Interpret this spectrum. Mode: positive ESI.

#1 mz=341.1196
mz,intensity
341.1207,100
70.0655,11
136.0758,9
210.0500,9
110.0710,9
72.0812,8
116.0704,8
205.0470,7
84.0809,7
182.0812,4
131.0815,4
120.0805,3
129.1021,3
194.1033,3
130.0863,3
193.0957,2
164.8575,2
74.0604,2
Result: Low-mass fragments fit 120.0805 C8H10N+, 116.0704 C5H10NO2+, 84.0809 C5H10N+, 74.0604 C3H8NO+, 72.0812 C4H10N+, 70.0655 C4H8N+. Retention 30 s.

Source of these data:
Source: Mus musculus
Instrument: Q Exactive
Preparation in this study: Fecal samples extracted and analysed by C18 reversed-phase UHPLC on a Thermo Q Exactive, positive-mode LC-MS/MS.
Material: feces
Treatment: control (no sleep disruption)
Strain: C57BL/6N
Medium: high-fat diet
Time: before sleep disruption
Latitude and longitude as deposited: 42.06 N, 87.67 W
Method: C18 RP UHPLC, Q Exactive, positive mode
Dataset: ONR MouseStudy
